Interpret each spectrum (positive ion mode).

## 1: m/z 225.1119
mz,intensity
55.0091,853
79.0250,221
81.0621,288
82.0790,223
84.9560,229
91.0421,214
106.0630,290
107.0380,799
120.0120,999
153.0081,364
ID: Ion formula C12H17O4+; adduct and structure open. A better scan would help confirm this. Some main peaks are unassigned, so the spectrum may be mixed. tR 38.5 min.

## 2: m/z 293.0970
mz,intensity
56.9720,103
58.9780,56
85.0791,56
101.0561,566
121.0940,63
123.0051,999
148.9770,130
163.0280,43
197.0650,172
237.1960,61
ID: Ion formula C19H14FO2+; adduct and structure open. A better scan would help confirm this. Some main peaks are unassigned, so the spectrum may be mixed. tR 38.5 min.

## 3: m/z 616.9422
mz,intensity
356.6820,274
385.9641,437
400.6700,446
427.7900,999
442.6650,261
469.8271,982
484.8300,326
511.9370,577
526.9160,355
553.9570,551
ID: Likely inorganic or metal-containing ion. tR 38.5 min.

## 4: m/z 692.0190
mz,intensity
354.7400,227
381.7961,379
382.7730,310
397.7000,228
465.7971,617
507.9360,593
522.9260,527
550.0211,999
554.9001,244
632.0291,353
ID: Likely inorganic or metal-containing ion. tR 38.5 min.

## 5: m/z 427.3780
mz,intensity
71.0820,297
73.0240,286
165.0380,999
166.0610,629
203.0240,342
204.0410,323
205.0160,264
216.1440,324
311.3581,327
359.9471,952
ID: Ion formula probably C26H51O4+. Some main peaks are unassigned, so the spectrum may be mixed. tR 38.5 min.

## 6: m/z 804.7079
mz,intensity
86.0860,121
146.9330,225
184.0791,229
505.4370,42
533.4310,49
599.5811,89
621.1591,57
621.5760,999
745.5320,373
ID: Ion formula probably C50H94NO6+. tR 38.6 min.

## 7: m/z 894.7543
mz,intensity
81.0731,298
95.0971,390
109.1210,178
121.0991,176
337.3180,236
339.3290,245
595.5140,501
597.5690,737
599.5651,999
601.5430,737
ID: Ion formula C57H100NO6+; adduct and structure open. tR 38.6 min.

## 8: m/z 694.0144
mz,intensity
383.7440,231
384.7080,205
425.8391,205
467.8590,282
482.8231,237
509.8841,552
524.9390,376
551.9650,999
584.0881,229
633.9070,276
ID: Likely inorganic or metal-containing ion. tR 38.6 min.

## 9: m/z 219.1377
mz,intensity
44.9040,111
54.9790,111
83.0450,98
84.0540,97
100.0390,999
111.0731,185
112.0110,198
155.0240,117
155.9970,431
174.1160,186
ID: Mass differences fit CH3NO to 174.1160. tR 38.6 min.

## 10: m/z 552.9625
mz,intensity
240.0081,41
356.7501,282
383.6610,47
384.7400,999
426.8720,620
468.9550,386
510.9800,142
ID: Likely inorganic or metal-containing ion. tR 38.6 min.

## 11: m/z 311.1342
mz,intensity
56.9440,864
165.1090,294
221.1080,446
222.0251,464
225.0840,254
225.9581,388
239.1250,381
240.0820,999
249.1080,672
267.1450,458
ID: Likely siloxane background ion. A better scan would help confirm this. tR 38.6 min.

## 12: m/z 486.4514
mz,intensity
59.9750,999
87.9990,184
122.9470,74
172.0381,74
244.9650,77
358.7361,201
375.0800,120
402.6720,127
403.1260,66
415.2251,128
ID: Ion formula probably C29H60NO4+. Some main peaks are unassigned, so the spectrum may be mixed. tR 38.6 min.

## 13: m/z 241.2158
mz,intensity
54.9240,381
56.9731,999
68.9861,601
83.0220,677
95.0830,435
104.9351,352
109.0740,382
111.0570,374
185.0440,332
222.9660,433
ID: Unknown. tR 38.6 min.

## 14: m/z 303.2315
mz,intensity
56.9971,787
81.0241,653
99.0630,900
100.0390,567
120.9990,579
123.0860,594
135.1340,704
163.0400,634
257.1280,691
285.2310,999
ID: Ion formula probably C20H31O2+. Some main peaks are unassigned, so the spectrum may be mixed. tR 38.6 min.

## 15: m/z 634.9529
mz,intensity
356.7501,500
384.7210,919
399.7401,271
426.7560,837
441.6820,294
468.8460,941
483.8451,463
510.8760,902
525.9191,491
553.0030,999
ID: Likely inorganic or metal-containing ion. tR 38.6 min.

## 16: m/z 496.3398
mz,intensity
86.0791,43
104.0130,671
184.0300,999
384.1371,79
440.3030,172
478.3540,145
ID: Ion formula probably C24H51NO7P+. tR 38.6 min.

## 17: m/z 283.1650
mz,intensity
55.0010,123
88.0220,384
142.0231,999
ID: Ion formula probably C14H23N2O4+. A better scan would help confirm this. Some main peaks are unassigned, so the spectrum may be mixed. tR 38.6 min.

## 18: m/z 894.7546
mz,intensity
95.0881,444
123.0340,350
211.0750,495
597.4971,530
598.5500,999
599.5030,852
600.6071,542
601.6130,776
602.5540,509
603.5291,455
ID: Ion formula C57H100NO6+; adduct and structure open. tR 38.6 min.

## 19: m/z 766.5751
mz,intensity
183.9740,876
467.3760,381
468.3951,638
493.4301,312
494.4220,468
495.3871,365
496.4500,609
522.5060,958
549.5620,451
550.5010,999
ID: Ion formula probably C44H81NO7P+. tR 38.6 min.

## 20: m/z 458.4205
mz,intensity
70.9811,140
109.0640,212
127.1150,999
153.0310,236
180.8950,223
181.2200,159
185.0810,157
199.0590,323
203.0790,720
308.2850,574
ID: Ion formula probably C27H56NO4+. Some main peaks are unassigned, so the spectrum may be mixed. tR 38.6 min.

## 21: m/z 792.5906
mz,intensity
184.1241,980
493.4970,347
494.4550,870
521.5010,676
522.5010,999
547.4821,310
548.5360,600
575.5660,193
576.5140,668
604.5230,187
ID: Ion formula probably C46H83NO7P+. Class: Glycerophospholipids. tR 38.6 min.
Assigned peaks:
493.4970 C33H65O2+
494.4550 C31H60NO3+
522.5010 C37H64N+
547.4821 C32H68O4P+
576.5140 C40H66NO+

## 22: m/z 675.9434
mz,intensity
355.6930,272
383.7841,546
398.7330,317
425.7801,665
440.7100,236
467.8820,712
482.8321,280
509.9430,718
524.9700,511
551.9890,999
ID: Likely inorganic or metal-containing ion. tR 38.6 min.

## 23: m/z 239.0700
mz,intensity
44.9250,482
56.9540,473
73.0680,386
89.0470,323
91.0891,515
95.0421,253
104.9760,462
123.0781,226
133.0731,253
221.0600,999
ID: Ion formula probably C15H11O3+. A better scan would help confirm this. Some main peaks are unassigned, so the spectrum may be mixed. tR 38.6 min.

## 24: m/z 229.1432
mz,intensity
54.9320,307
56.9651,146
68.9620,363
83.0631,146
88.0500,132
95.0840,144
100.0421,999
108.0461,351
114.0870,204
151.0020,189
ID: Ion formula probably C12H21O4+. Another ion of the same compound would help confirm this. Some main peaks are unassigned, so the spectrum may be mixed. tR 38.6 min.

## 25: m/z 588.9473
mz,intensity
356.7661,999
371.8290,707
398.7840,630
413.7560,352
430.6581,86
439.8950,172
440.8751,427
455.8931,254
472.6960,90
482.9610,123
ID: Likely inorganic or metal-containing ion. tR 38.6 min.

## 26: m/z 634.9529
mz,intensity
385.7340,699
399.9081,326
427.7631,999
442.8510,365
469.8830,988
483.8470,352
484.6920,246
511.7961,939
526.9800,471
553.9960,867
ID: Likely inorganic or metal-containing ion. tR 38.6 min.

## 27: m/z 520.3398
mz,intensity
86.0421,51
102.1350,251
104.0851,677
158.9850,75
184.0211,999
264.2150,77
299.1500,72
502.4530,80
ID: Ion formula C26H51NO7P+; adduct and structure open. A better scan would help confirm this. Some main peaks are unassigned, so the spectrum may be mixed. tR 38.6 min.

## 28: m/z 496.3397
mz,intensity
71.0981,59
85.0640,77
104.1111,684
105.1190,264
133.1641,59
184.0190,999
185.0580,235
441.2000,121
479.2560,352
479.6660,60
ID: Ion formula probably C24H51NO7P+. Some main peaks are unassigned, so the spectrum may be mixed. tR 38.6 min.

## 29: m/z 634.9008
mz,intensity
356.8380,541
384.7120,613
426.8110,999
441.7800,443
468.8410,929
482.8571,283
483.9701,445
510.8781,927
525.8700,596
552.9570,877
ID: Likely inorganic or metal-containing ion. tR 38.6 min.

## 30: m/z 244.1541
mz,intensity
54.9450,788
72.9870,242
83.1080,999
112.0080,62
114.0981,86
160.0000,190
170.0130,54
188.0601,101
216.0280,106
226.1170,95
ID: Ion formula probably C12H22NO4+. Some main peaks are unassigned, so the spectrum may be mixed. tR 38.6 min.

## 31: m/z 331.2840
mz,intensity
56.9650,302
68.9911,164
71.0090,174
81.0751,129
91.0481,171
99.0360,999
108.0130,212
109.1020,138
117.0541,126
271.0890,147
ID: Unknown. tR 38.6 min.

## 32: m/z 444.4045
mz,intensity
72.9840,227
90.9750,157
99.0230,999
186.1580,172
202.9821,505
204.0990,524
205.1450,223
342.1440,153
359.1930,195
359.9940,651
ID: Ion formula probably C26H54NO4+. Some main peaks are unassigned, so the spectrum may be mixed. tR 38.6 min.

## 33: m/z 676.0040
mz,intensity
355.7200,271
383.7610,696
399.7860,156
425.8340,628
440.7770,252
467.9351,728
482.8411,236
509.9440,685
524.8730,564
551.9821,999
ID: Likely inorganic or metal-containing ion. tR 38.6 min.

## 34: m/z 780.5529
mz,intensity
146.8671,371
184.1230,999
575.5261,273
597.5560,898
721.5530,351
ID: Ion formula probably C44H79NO8P+. tR 38.6 min.

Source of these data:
Species: Homo sapiens
MS platform: Orbitrap Eclipse
Preparation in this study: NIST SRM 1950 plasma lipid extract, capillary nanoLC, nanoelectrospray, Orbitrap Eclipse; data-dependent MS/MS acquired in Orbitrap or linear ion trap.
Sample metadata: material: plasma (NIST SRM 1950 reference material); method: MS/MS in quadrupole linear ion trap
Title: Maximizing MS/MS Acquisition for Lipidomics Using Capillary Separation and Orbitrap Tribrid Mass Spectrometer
